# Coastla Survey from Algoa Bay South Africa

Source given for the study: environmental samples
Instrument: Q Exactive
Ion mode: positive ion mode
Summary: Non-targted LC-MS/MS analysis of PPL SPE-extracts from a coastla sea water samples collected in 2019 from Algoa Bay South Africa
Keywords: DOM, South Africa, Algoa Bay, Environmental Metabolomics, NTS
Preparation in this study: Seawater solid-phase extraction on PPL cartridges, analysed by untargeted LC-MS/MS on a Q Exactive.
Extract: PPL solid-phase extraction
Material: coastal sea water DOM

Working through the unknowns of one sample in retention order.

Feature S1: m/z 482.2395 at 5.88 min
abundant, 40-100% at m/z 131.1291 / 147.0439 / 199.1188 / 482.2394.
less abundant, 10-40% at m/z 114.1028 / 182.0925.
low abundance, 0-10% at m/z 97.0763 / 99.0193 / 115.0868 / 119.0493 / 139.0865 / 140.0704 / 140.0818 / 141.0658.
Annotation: Best ion formula, uncertain: C25H32N5O5+. Confidence 0.51.
Assigned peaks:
  m/z 482.2394 precursor
  m/z 199.1188 C8H15N4O2+
  m/z 182.0925 C8H12N3O2+
  m/z 147.0439 C9H7O2+
  m/z 141.0658 C6H9N2O2+
  m/z 140.0704 C7H10NO2+
  m/z 139.0865 C7H11N2O+
  m/z 131.1291 C5H15N4+
  m/z 114.1028 C5H12N3+

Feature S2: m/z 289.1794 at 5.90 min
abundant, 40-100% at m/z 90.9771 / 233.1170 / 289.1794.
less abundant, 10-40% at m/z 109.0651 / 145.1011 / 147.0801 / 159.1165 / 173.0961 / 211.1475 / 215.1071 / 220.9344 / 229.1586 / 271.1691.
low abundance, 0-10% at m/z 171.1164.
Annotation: Ion formula C18H25O3+; adduct and structure open. Confidence 0.99.
Assigned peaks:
  m/z 289.1794 precursor
  m/z 271.1691 C18H23O2+ loss of H2O
  m/z 233.1170 C14H17O3+ loss of C4H8
  m/z 229.1586 C16H21O+ loss of C2H4O2
  m/z 215.1071 C14H15O2+ loss of C4H10O
  m/z 211.1475 C16H19+ loss of C2H6O3
  m/z 173.0961 C12H13O+
  m/z 171.1164 C13H15+
  m/z 159.1165 C12H15+
  m/z 147.0801 C10H11O+
  m/z 145.1011 C11H13+
  m/z 109.0651 C7H9O+

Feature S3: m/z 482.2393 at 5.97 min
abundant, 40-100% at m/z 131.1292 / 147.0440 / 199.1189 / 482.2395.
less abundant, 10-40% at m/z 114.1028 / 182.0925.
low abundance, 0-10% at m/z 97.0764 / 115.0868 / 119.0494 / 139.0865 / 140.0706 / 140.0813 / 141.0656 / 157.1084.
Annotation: Best ion formula, uncertain: C25H32N5O5+. Confidence 0.51.
Assigned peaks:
  m/z 482.2395 precursor
  m/z 199.1189 C8H15N4O2+
  m/z 182.0925 C8H12N3O2+
  m/z 147.0440 C9H7O2+
  m/z 141.0656 C6H9N2O2+
  m/z 140.0706 C7H10NO2+
  m/z 139.0865 C7H11N2O+
  m/z 131.1292 C5H15N4+
  m/z 114.1028 C5H12N3+
  m/z 97.0764 C5H9N2+

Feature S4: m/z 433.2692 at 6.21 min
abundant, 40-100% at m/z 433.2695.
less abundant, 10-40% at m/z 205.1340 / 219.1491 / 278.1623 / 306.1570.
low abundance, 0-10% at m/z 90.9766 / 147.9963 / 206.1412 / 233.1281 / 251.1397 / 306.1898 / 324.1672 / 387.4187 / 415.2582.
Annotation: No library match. Formula candidates: C24H37N2O5+ (score 0.94, explains 59%). Top candidate: [M+H]+ of C24H36N2O5. Assuming C24H37N2O5+: fragments: 251.1397 C13H19N2O3+, 233.1281 C13H17N2O2+, 219.1491 C13H19N2O+, 205.1340 C12H17N2O+.

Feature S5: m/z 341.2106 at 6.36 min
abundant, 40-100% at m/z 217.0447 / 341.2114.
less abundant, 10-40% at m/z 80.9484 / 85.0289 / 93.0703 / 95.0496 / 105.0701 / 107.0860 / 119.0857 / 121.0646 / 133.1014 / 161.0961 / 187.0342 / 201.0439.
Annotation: Ion formula C22H29O3+; adduct and structure open. Confidence 0.96.
Assigned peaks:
  m/z 341.2114 precursor
  m/z 161.0961 C11H13O+
  m/z 121.0646 C8H9O+
  m/z 119.0857 C9H11+
  m/z 107.0860 C8H11+
  m/z 105.0701 C8H9+
  m/z 95.0496 C6H7O+
  m/z 93.0703 C7H9+
  m/z 85.0289 C4H5O2+

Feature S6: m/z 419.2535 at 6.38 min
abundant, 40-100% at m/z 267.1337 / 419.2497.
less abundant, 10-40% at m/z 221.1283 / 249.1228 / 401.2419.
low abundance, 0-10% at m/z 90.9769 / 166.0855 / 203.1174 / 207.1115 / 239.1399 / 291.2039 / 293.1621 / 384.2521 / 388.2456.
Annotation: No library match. Formula candidates: C23H35N2O5+ (score 0.89, explains 45%). Top candidate: [M+H]+ of C23H34N2O5. Assuming C23H35N2O5+: peaks explained: 267.1337 C13H19N2O4+, 249.1228 C13H17N2O3+, 239.1399 C12H19N2O3+, 221.1283 C12H17N2O2+, 203.1174 C12H15N2O+, 166.0855 C9H12NO2+.

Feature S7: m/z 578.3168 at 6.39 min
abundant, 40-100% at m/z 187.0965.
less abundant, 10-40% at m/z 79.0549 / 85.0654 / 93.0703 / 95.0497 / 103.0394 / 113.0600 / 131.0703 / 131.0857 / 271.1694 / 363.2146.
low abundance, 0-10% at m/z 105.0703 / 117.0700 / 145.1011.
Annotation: Best ion formula, uncertain: C27H48NO12+. The call may need more than this one scan. Confidence 0.56.
Assigned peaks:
  m/z 271.1694 C18H23O2+
  m/z 187.0965 C9H15O4+
  m/z 145.1011 C11H13+
  m/z 131.0857 C10H11+
  m/z 131.0703 C6H11O3+
  m/z 117.0700 C9H9+
  m/z 113.0600 C6H9O2+
  m/z 105.0703 C8H9+
  m/z 103.0394 C4H7O3+
  m/z 95.0497 C6H7O+
  m/z 93.0703 C7H9+
  m/z 85.0654 C5H9O+
  m/z 79.0549 C6H7+

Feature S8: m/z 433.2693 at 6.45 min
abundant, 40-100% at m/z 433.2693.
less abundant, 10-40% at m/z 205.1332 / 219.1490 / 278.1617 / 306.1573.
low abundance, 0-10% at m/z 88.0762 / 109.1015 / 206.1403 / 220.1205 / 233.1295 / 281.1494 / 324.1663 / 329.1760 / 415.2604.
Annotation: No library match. No formula scored well. Precursor loses H2O to 415.2604. By mass alone: 109.1015 C8H13+, 88.0762 C4H10NO+.

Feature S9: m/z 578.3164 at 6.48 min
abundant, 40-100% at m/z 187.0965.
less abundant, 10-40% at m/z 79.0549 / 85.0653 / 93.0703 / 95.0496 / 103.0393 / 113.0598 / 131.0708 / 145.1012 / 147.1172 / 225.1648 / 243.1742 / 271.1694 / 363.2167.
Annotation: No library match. Formula candidates: C27H48NO12+ (score 0.86, explains 90%). Top candidate: [M+NH4]+ of C27H44O12. Assuming C27H48NO12+: main product ions: 271.1694 C18H23O2+, 243.1742 C17H23O+, 225.1648 C17H21+, 187.0965 C9H15O4+, 147.1172 C11H15+, 145.1012 C11H13+, 131.0708 C6H11O3+, 113.0598 C6H9O2+, 103.0393 C4H7O3+, 95.0496 C6H7O+, 93.0703 C7H9+, 85.0653 C5H9O+, 79.0549 C6H7+.

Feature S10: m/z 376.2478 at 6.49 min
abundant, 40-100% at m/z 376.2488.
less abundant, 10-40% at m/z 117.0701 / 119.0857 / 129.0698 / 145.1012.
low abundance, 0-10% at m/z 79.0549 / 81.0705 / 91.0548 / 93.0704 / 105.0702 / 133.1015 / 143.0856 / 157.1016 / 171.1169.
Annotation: Ion C22H34NO4+, likely [M+H]+ of C22H33NO4; structure open. Confidence 0.72.
Assigned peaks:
  m/z 376.2488 precursor
  m/z 171.1169 C13H15+
  m/z 157.1016 C12H13+
  m/z 145.1012 C11H13+
  m/z 143.0856 C11H11+
  m/z 129.0698 C10H9+
  m/z 119.0857 C9H11+
  m/z 117.0701 C9H9+
  m/z 105.0702 C8H9+
  m/z 93.0704 C7H9+
  m/z 91.0548 C7H7+
  m/z 81.0705 C6H9+
  m/z 79.0549 C6H7+

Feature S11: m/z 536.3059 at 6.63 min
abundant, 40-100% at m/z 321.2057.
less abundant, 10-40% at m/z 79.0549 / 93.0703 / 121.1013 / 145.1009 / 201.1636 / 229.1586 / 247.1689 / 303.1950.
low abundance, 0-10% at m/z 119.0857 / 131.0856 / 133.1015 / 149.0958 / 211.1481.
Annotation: Ion C25H46NO11+, likely [M+NH4]+ of C25H42O11; structure open. Confidence 0.96.
Assigned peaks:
  m/z 247.1689 C16H23O2+
  m/z 229.1586 C16H21O+
  m/z 211.1481 C16H19+
  m/z 201.1636 C15H21+
  m/z 149.0958 C10H13O+
  m/z 145.1009 C11H13+
  m/z 131.0856 C10H11+
  m/z 119.0857 C9H11+
  m/z 93.0703 C7H9+
  m/z 79.0549 C6H7+

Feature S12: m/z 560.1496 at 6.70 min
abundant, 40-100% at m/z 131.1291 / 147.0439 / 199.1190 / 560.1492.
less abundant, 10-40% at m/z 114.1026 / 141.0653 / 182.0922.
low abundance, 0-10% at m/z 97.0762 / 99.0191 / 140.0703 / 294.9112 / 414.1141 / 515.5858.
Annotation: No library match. No formula scored well. By mass alone: 140.0703 C7H10NO2+, 131.1291 C5H15N4+, 114.1026 C5H12N3+, 99.0191 C3H3N2O2+.

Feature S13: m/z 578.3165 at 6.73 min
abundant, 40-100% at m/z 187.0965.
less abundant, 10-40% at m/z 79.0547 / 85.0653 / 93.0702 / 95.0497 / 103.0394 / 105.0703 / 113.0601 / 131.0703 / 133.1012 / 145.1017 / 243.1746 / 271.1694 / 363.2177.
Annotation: Best ion formula, uncertain: C27H48NO12+. The call may need more than this one scan. Confidence 0.55.
Assigned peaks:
  m/z 271.1694 C18H23O2+
  m/z 243.1746 C17H23O+
  m/z 187.0965 C9H15O4+
  m/z 145.1017 C11H13+
  m/z 131.0703 C6H11O3+
  m/z 113.0601 C6H9O2+
  m/z 105.0703 C8H9+
  m/z 103.0394 C4H7O3+
  m/z 95.0497 C6H7O+
  m/z 93.0702 C7H9+
  m/z 85.0653 C5H9O+
  m/z 79.0547 C6H7+

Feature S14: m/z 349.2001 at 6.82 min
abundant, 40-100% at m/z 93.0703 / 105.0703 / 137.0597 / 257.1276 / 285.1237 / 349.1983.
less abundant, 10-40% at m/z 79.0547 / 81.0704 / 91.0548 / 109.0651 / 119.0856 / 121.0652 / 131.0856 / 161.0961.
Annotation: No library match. No formula scored well. By mass alone: 131.0856 C10H11+, 121.0652 C8H9O+, 119.0856 C9H11+, 109.0651 C7H9O+, 105.0703 C8H9+, 93.0703 C7H9+, 91.0548 C7H7+, 81.0704 C6H9+, 79.0547 C6H7+. Often a marker: 91.0548 (benzyl or tropylium); isomers are possible.

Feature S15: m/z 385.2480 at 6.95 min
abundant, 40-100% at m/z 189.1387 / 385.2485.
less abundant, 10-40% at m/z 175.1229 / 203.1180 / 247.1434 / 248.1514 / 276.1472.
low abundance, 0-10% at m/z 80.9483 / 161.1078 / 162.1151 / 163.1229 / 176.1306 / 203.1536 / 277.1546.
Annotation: Best ion formula, uncertain: C23H33N2O3+. Confidence 0.74.
Chance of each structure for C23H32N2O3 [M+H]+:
  COCOc1c(C)c(C)c2c(c1C)CCC(C)(CNc1cc(C)cc(C)n1)O2, p=19%
  none of these, p=81%
Assigned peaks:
  m/z 385.2485 precursor
  m/z 277.1546 C15H21N2O3+
  m/z 276.1472 C15H20N2O3+•
  m/z 248.1514 C14H20N2O2+•
  m/z 203.1536 C13H19N2+
  m/z 203.1180 C12H15N2O+
  m/z 189.1387 C12H17N2+
  m/z 176.1306 C11H16N2+•
  m/z 175.1229 C11H15N2+
  m/z 163.1229 C10H15N2+
  m/z 161.1078 C10H13N2+

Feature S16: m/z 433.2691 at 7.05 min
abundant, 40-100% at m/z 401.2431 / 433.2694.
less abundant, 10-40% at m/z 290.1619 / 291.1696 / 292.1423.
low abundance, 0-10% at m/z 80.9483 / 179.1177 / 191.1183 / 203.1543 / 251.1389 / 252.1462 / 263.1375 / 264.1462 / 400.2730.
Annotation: Best ion formula, uncertain: C24H37N2O5+. Confidence 0.60.
Assigned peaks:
  m/z 433.2694 precursor
  m/z 401.2431 C23H33N2O4+ loss of CH4O
  m/z 292.1423 C15H20N2O4+•
  m/z 251.1389 C13H19N2O3+
  m/z 203.1543 C13H19N2+
  m/z 191.1183 C11H15N2O+
  m/z 179.1177 C10H15N2O+

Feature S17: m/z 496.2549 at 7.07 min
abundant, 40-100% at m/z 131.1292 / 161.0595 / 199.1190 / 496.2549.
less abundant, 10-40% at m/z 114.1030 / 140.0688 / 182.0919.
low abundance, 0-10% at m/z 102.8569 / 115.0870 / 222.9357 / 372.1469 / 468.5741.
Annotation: Best ion formula, uncertain: C25H38NO9+. A better scan would help confirm this.

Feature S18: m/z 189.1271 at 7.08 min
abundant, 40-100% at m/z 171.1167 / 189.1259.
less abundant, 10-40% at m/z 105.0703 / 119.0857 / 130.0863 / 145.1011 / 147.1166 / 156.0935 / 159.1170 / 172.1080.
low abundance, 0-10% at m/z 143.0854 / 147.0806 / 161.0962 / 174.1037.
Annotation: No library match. No formula scored well. Precursor loses H2O to 171.1167, CH2O to 159.1170, C2H2O to 147.1166, C3H6 to 147.0806. By mass alone: 171.1167 C13H15+, 159.1170 C12H15+, 147.1166 C11H15+, 145.1011 C11H13+, 143.0854 C11H11+, 119.0857 C9H11+, 105.0703 C8H9+.

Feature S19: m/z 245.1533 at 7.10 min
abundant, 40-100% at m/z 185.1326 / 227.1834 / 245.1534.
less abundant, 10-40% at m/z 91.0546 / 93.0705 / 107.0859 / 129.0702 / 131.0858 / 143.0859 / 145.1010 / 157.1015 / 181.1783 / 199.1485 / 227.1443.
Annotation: Ion formula C16H21O2+; adduct and structure open. Confidence 1.00.
Assigned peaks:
  m/z 245.1534 precursor
  m/z 227.1443 C16H19O+ loss of H2O
  m/z 199.1485 C15H19+ loss of CH2O2
  m/z 185.1326 C14H17+ loss of C2H4O2
  m/z 157.1015 C12H13+ loss of C4H8O2
  m/z 145.1010 C11H13+
  m/z 143.0859 C11H11+
  m/z 131.0858 C10H11+
  m/z 129.0702 C10H9+
  m/z 107.0859 C8H11+
  m/z 93.0705 C7H9+
  m/z 91.0546 C7H7+

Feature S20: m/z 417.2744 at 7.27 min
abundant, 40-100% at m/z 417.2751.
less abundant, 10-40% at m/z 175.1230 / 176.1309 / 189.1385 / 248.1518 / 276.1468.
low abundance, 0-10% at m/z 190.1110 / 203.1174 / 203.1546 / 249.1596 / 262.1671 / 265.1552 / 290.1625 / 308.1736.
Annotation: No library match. Formula candidates: C24H37N2O4+ (score 0.62, explains 79%). Top candidate: [M+H]+ of C24H36N2O4. Assuming C24H37N2O4+: main product ions: 265.1552 C14H21N2O3+, 249.1596 C14H21N2O2+, 203.1546 C13H19N2+, 203.1174 C12H15N2O+, 189.1385 C12H17N2+, 175.1230 C11H15N2+.

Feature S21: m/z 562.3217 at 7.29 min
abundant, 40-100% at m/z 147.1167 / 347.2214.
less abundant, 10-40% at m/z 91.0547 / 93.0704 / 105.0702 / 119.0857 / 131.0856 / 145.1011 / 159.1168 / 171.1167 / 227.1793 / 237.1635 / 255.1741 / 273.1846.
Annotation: Ion C27H48NO11+, likely [M+NH4]+ of C27H44O11; structure open. Confidence 0.97.
Assigned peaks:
  m/z 273.1846 C18H25O2+
  m/z 255.1741 C18H23O+
  m/z 237.1635 C18H21+
  m/z 227.1793 C17H23+
  m/z 171.1167 C13H15+
  m/z 159.1168 C12H15+
  m/z 147.1167 C11H15+
  m/z 145.1011 C11H13+
  m/z 131.0856 C10H11+
  m/z 119.0857 C9H11+
  m/z 105.0702 C8H9+
  m/z 93.0704 C7H9+
  m/z 91.0547 C7H7+

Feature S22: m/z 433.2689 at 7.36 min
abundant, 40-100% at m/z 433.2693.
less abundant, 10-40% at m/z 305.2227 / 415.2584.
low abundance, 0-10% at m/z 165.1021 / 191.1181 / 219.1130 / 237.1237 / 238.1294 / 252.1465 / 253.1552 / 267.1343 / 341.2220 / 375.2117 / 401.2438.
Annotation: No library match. No formula scored well. Precursor loses H2O to 415.2584, CH4O to 401.2438. By mass alone: 165.1021 C9H13N2O+.

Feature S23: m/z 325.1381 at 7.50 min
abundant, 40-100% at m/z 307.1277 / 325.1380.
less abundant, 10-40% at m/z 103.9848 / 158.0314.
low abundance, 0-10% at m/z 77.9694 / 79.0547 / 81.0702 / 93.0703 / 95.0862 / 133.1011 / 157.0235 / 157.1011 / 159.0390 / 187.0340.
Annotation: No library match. No formula scored well. Precursor loses H2O to 307.1277.

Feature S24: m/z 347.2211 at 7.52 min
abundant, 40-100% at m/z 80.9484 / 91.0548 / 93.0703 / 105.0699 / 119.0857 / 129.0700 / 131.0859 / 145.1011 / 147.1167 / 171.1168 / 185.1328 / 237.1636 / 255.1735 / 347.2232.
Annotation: Ion formula C21H31O4+; adduct and structure open. Confidence 1.00.
Assigned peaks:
  m/z 347.2232 precursor
  m/z 237.1636 C18H21+
  m/z 185.1328 C14H17+
  m/z 171.1168 C13H15+
  m/z 147.1167 C11H15+
  m/z 145.1011 C11H13+
  m/z 131.0859 C10H11+
  m/z 129.0700 C10H9+
  m/z 119.0857 C9H11+
  m/z 105.0699 C8H9+
  m/z 93.0703 C7H9+
  m/z 91.0548 C7H7+

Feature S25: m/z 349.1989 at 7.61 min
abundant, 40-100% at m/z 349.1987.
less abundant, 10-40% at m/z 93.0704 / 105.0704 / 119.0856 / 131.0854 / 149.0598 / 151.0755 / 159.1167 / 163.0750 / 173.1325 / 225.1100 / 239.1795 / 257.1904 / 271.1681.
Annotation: Best ion formula, uncertain: C18H30NaO5+. This ion alone may not settle the call. Confidence 0.55.
Assigned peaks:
  m/z 349.1987 precursor
  m/z 271.1681 C16H24NaO2+ loss of C2H6O3
  m/z 257.1904 C18H25O+ loss of H5NaO4
  m/z 225.1100 C10H18NaO4+
  m/z 173.1325 C13H17+
  m/z 163.0750 C10H11O2+
  m/z 159.1167 C12H15+
  m/z 151.0755 C9H11O2+
  m/z 149.0598 C9H9O2+
  m/z 131.0854 C10H11+
  m/z 119.0856 C9H11+
  m/z 105.0704 C8H9+
  m/z 93.0704 C7H9+

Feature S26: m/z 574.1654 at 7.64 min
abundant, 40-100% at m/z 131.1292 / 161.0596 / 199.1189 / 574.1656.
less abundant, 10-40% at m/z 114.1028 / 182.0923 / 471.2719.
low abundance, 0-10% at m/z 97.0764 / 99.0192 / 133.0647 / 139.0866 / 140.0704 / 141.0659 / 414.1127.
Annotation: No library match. No formula scored well. By mass alone: 141.0659 C6H9N2O2+, 140.0704 C7H10NO2+, 139.0866 C7H11N2O+, 131.1292 C5H15N4+, 114.1028 C5H12N3+.

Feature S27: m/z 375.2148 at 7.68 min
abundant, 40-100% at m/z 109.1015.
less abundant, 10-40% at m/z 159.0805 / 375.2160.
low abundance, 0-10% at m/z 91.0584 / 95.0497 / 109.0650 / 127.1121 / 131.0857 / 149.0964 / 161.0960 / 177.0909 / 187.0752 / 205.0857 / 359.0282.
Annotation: Ion C20H32NaO5+, likely [M+Na]+ of C20H32O5; structure open. A better scan would help confirm this. Confidence 0.83.
Assigned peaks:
  m/z 375.2160 precursor
  m/z 205.0857 C12H13O3+
  m/z 177.0909 C11H13O2+
  m/z 161.0960 C11H13O+
  m/z 159.0805 C11H11O+
  m/z 131.0857 C10H11+
  m/z 109.1015 C8H13+
  m/z 109.0650 C7H9O+
  m/z 95.0497 C6H7O+

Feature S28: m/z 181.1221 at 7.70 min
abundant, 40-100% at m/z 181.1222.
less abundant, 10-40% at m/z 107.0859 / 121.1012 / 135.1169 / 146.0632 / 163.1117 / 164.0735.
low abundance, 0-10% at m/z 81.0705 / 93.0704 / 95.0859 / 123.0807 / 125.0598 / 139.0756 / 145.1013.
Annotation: [M+H]+ of C11H16O2; probably Dihydroactinidiolide, CC1(C)CCCC2(C)OC(=O)C=C12 or a near isomer. Confidence 0.75.
Chance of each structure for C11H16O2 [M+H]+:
  Dihydroactinidiolide, CC1(C)CCCC2(C)OC(=O)C=C12, p=40%
  none of these, p=60%
Assigned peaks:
  m/z 181.1222 precursor
  m/z 163.1117 C11H15O+ loss of H2O
  m/z 145.1013 C11H13+ loss of 2 H2O
  m/z 139.0756 C8H11O2+ loss of C3H6
  m/z 135.1169 C10H15+ loss of CH2O2
  m/z 125.0598 C7H9O2+ loss of C4H8
  m/z 123.0807 C8H11O+ loss of C3H6O
  m/z 107.0859 C8H11+ loss of C3H6O2
  m/z 95.0859 C7H11+ loss of C4H6O2
  m/z 93.0704 C7H9+ loss of C4H8O2
  m/z 81.0705 C6H9+

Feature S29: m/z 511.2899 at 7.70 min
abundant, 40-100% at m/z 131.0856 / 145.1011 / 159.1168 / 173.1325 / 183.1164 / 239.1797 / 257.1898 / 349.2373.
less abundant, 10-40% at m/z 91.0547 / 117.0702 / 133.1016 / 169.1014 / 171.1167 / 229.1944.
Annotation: Tentatively the lipid MGMG 18:5 (C27H42O9, [M+H]+). Confidence 0.67.
Assigned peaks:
  m/z 349.2373 C21H33O4+
  m/z 257.1898 C18H25O+
  m/z 239.1797 C18H23+
  m/z 183.1164 C14H15+
  m/z 173.1325 C13H17+
  m/z 171.1167 C13H15+
  m/z 169.1014 C13H13+
  m/z 159.1168 C12H15+
  m/z 145.1011 C11H13+
  m/z 131.0856 C10H11+
  m/z 117.0702 C9H9+
  m/z 91.0547 C7H7+
